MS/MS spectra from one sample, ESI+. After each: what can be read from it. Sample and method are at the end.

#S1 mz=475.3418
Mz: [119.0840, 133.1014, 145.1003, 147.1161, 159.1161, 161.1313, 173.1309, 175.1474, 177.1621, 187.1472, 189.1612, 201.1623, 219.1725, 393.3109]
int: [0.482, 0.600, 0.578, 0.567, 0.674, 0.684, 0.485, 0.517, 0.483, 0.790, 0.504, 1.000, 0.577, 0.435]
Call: C29H47O5+; most likely C29H46O5 as [M+H]+. No structure assigned. Estimated probability 0.85. Observed at 5.0 min.

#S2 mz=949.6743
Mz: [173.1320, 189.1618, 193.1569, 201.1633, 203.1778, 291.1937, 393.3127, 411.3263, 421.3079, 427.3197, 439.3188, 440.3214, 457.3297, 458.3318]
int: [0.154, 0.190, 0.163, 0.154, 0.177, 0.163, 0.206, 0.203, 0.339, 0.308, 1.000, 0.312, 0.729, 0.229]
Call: Ion formula probably C58H93O10+. Estimated probability 0.89. Observed at 5.4 min.

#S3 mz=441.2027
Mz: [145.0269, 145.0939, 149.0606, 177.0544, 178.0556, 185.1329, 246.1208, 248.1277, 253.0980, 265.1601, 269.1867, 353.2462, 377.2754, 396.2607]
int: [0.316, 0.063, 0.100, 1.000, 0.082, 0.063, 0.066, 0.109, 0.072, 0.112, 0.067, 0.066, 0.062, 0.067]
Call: Main product ions: 253.0980 C15H13N2O2+, 248.1277 C14H18NO3+, 185.1329 C14H17+, 177.0544 C10H9O3+, 145.0269 C9H5O2+. [M+H]+ of C24H28N2O6; probably Diferuloyl putrescine, COc1cc(C=CC(=O)NCCCCNC(=O)C=Cc2ccc(O)c(OC)c2)ccc1O or a near isomer. Likely class: Cinnamic acids and derivatives. Estimated probability 0.76. Observed at 4.1 min.
Ranked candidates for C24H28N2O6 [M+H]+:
Diferuloyl putrescine, COc1cc(C=CC(=O)NCCCCNC(=O)C=Cc2ccc(O)c(OC)c2)ccc1O (47%)
none of these (53%)

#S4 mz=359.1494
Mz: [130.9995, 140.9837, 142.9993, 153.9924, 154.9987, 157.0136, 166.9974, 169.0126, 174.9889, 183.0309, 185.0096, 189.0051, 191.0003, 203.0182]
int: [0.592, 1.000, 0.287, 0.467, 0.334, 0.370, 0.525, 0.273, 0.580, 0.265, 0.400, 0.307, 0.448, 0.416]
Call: Likely metal adduct ion. Estimated probability 0.66. Observed at 7.5 min.

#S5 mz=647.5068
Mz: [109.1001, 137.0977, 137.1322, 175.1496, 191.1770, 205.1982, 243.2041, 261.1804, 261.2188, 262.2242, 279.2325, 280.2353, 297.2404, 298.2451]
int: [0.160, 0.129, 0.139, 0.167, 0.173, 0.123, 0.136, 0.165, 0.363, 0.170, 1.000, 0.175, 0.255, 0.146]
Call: Fragment formulas: 279.2325 C18H31O2+, 261.2188 C18H29O+. Ion formula probably C36H71O9+. Estimated probability 0.52. Observed at 6.1 min.
Ranked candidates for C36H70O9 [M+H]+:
O=C(O)CCCCCCCC(O)C(O)CCCCCCCCOC(=O)CCCCCCCC(O)C(O)CCCCCCCCO (23%)
none of these (77%)

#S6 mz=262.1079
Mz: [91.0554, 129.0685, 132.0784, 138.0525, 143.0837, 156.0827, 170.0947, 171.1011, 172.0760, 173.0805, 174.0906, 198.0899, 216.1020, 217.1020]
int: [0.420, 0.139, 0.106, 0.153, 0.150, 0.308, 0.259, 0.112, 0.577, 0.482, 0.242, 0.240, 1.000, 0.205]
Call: Losses from the precursor: CH2O2 to 216.1020. Main product ions: 216.1020 C13H14NO2+, 173.0805 C8H13O4+, 172.0760 C11H10NO+. C14H16NO4+; most likely C14H15NO4 as [M+H]+. No structure assigned. Estimated probability 0.88. Observed at 3.7 min.

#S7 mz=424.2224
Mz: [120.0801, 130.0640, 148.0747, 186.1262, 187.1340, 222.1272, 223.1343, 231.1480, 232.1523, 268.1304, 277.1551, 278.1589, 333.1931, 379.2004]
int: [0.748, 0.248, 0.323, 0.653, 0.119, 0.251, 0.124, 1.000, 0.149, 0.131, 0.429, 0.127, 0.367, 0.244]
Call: Losses from the precursor: CH3NO to 379.2004. Assigned ions: 333.1931 C22H25N2O+, 231.1480 C14H19N2O+, 186.1262 C13H16N+, 120.0801 C8H10N+. C24H30N3O4+; most likely C24H29N3O4 as [M+H]+. No structure assigned. Likely class: Carboxylic acids and derivatives. Estimated probability 0.76. Observed at 5.4 min.

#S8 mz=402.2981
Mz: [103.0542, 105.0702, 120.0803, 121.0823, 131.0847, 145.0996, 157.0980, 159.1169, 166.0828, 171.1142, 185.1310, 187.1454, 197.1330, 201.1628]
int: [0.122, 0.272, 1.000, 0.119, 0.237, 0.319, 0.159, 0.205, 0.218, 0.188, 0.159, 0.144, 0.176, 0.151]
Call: Fragment formulas: 145.0996 C11H13+, 120.0803 C8H10N+. Likely the lipid FA 16:1 amide of phenylalanine (C25H39NO3, [M+H]+). Estimated probability 0.77. Observed at 7.4 min.

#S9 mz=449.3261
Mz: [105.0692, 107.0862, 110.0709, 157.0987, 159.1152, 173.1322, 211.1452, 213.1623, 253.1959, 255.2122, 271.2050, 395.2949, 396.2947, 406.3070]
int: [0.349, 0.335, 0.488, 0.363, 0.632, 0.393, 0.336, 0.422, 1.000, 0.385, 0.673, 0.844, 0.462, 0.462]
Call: Losses from the precursor: 3 H2O to 395.2949. Fragment formulas: 395.2949 C27H39O2+, 271.2050 C19H27O+. Composition C27H45O5+; not identified further. Likely class: Steroids and steroid derivatives. Estimated probability 1.00. Observed at 4.3 min.
Ranked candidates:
CC(CCC(O)C(C)C1C(O)CC2C3C(O)CC4CC(O)CCC4(C)C3CCC21C)C(=O)O as [M+H-H2O]+ (17%)
CC(CCC(O)C(C)C1CCC2C3C(O)CC4CC(O)CCC4(C)C3CC(O)C12C)C(=O)O as [M+H-H2O]+ (9%)
CC1CCC(C(C)C2CCC3C4C(O)CC5CC(O)CCC5(C)C4CC(O)C23C)OC1=O as [M+H]+ (3%)
CC(CCC(O)C(C)C(=O)O)C1C(O)CC2C3C(O)CC4CC(O)CCC4(C)C3CCC21C as [M+H-H2O]+ (3%)
none of these (68%)

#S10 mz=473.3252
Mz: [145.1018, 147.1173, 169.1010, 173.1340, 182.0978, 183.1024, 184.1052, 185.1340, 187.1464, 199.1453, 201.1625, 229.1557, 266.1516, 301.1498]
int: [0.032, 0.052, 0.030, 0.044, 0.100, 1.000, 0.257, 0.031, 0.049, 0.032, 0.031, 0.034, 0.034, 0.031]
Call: Ion formula probably C29H45O5+. A better scan would help confirm this. Estimated probability 0.71. Observed at 4.1 min.

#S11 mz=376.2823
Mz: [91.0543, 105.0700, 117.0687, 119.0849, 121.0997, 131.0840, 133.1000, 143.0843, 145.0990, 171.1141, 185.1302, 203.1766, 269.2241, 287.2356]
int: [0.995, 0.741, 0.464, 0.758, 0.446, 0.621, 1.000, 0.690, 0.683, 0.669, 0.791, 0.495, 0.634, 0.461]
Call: Fragments: 185.1302 C14H17+, 133.1000 C10H13+, 119.0849 C9H11+, 91.0543 C7H7+. A weak lead: FA 20:4 amide of alanine, C23H37NO3, [M+H]+. Estimated probability 0.60. Observed at 7.3 min.

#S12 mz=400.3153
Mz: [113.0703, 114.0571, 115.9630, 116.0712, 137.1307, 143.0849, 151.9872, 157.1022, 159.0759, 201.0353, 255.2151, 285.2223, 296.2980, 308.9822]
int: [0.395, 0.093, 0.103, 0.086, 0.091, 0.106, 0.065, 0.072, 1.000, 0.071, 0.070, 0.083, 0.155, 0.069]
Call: Fragments: 159.0759 C6H11N2O3+, 143.0849 C11H11+, 113.0703 C5H9N2O+. C21H42N3O4+; most likely C21H41N3O4 as [M+H]+. No structure assigned. Likely class: Carboxylic acids and derivatives. Estimated probability 0.80. Observed at 6.4 min.

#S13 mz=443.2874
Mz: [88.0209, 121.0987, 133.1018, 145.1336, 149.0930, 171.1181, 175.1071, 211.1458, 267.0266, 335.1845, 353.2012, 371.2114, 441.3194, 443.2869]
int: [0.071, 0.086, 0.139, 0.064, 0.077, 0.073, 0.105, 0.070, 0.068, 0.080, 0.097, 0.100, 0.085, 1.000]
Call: Ion formula probably C24H40N2NaO4+. Another ion of the same compound would help confirm this. Observed at 5.6 min.

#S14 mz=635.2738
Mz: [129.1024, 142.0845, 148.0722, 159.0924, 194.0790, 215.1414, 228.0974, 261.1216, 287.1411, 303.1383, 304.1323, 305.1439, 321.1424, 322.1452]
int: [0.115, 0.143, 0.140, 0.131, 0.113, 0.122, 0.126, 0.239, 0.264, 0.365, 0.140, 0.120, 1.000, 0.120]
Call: Ion formula probably C33H39N4O9+. A better scan would help confirm this. Estimated probability 0.68. Observed at 3.9 min.

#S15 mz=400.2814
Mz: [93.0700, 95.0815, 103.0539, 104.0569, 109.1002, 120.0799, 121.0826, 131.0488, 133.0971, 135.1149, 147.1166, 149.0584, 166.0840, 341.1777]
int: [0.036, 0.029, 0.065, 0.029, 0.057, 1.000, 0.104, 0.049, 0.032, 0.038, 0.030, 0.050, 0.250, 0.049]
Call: Main product ions: 166.0840 C9H12NO2+, 120.0799 C8H10N+, 103.0539 C8H7+. C25H38NO3+; most likely C25H37NO3 as [M+H]+. No structure assigned. Likely class: Carboxylic acids and derivatives. Estimated probability 0.89. Observed at 7.5 min.

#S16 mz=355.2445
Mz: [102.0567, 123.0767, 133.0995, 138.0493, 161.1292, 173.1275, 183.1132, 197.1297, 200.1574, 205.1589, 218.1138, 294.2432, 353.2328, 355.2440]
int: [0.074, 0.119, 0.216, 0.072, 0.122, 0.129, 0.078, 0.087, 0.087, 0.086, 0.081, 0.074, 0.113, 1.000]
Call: Ion formula probably C20H35O5+. A better scan would help confirm this. Observed at 4.7 min.

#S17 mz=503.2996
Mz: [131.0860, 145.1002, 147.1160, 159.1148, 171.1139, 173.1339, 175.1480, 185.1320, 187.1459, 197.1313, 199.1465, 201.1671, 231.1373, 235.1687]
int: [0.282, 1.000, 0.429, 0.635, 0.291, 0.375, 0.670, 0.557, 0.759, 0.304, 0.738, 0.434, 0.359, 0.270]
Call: Formula candidates: C26H47O7S+ 0.15. Observed at 4.6 min.

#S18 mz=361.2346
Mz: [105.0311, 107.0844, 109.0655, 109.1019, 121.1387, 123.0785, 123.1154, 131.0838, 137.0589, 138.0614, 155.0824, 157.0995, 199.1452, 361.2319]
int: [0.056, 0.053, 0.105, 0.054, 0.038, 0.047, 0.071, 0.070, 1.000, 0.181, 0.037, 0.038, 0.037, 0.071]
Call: Assigned ions: 137.0589 C8H9O2+, 109.0655 C7H9O+. Ion formula probably C22H33O4+. Estimated probability 0.80. Observed at 6.1 min.

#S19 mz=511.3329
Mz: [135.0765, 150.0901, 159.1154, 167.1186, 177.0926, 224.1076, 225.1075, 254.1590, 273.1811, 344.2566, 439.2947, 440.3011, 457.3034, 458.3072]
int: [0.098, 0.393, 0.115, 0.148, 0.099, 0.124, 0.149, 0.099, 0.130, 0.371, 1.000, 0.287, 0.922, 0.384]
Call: Losses from the precursor: 3 H2O to 457.3034. C27H47N2O7+; most likely C27H46N2O7 as [M+H]+. No structure assigned. A better scan would help confirm this. Estimated probability 0.71. Observed at 4.8 min.

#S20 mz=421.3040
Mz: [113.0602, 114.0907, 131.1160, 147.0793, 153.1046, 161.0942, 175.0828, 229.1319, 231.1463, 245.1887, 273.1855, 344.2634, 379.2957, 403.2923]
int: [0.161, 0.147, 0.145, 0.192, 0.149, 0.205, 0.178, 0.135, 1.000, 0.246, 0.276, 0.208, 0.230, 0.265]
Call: Losses from the precursor: H2O to 403.2923, C2H2O to 379.2957. Peaks explained: 403.2923 C24H39N2O3+, 379.2957 C22H39N2O3+, 273.1855 C18H25O2+, 245.1887 C17H25O+, 231.1463 C14H19N2O+, 161.0942 C11H13O+. Ion formula probably C24H41N2O4+. Estimated probability 0.54. Observed at 5.5 min.

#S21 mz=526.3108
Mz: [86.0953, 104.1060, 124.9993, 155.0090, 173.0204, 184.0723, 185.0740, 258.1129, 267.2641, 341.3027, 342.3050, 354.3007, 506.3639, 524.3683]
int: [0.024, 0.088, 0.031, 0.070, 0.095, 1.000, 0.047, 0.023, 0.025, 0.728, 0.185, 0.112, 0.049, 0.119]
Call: Peaks explained: 354.3007 C21H40NO3+, 341.3027 C21H41O3+, 184.0723 C5H15NO4P+, 104.1060 C5H14NO+. A weak lead: LPS 18:0, C24H48NO9P, [M+H]+. Estimated probability 0.58. Observed at 7.2 min.

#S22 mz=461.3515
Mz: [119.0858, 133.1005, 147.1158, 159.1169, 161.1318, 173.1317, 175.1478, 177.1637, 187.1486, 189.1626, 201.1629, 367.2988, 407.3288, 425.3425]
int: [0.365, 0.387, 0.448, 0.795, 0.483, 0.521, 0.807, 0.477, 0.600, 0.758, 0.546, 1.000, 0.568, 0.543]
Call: Unassigned. Observed at 6.1 min.

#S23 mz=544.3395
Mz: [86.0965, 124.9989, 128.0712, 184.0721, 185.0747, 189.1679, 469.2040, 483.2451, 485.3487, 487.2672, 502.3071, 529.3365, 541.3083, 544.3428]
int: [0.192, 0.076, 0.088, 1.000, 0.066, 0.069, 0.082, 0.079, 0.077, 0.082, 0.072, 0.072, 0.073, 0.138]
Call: Fragments: 184.0721 C5H15NO4P+, 128.0712 C6H10NO2+, 124.9989 C2H6O4P+, 86.0965 C5H12N+. A weak lead: LPC 20:4, C28H50NO7P, [M+H]+. Estimated probability 0.59. Observed at 6.3 min.

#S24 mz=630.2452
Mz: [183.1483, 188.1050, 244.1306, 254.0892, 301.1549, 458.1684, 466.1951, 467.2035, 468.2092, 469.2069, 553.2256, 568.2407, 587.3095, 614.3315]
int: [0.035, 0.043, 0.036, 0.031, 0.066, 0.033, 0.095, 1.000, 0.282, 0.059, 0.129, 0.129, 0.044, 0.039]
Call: Formula candidates: C27H40N3O14+ 0.11. Observed at 4.3 min.

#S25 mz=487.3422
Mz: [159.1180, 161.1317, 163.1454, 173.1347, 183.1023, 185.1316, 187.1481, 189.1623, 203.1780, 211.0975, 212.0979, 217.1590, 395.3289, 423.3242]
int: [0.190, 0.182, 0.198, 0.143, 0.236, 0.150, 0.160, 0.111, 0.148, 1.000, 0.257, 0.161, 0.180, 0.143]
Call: Losses from the precursor: CH2O2 + H2O to 423.3242. Fragments: 211.0975 C11H15O4+, 183.1023 C10H15O3+, 163.1454 C12H19+, 161.1317 C12H17+. Ion formula probably C30H47O5+. Estimated probability 0.75. Observed at 5.7 min.

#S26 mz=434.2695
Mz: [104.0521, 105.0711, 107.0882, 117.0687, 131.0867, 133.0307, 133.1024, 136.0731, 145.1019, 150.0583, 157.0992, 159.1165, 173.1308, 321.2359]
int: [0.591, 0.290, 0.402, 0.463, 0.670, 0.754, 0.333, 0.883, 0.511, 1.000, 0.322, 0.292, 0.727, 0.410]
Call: C25H40NO3S+; most likely C25H39NO3S as [M+H]+. No structure assigned. Likely class: Carboxylic acids and derivatives. Estimated probability 0.80. Observed at 7.3 min.

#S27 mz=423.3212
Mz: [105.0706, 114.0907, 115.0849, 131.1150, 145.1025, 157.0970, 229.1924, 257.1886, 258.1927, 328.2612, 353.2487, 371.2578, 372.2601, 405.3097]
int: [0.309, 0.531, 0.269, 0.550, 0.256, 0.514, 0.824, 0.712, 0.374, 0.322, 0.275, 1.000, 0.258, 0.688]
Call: Losses from the precursor: H2O to 405.3097. Low-mass fragments fit 115.0849 C5H11N2O+. Formula candidates: C24H43N2O4+ 0.32. Observed at 5.1 min.

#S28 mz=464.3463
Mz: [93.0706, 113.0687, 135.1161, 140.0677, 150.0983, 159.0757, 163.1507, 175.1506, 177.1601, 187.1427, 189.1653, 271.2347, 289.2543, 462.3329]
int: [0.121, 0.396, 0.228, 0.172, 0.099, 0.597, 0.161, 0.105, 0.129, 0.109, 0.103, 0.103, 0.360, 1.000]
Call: Fragment formulas: 177.1601 C8H21N2O2+, 159.0757 C6H11N2O3+, 135.1161 C10H15+, 113.0687 C5H9N2O+. C26H46N3O4+; most likely C26H45N3O4 as [M+H]+. No structure assigned. Observed at 6.8 min.

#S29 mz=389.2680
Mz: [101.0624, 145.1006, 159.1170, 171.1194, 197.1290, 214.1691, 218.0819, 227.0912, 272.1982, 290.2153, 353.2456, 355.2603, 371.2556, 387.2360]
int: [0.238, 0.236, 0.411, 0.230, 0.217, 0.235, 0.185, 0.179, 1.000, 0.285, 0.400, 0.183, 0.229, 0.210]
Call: Losses from the precursor: H2O to 371.2556, 2 H2O to 353.2456. Peaks explained: 353.2456 C24H33O2+, 159.1170 C12H15+. Ion formula probably C24H37O4+. Observed at 4.4 min.

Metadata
Species: Mus musculus
MS platform: impact
Method: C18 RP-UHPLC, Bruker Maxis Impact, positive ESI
Material: caecum tissue
Health: healthy
Extract: methanol-water (1:1)
Project: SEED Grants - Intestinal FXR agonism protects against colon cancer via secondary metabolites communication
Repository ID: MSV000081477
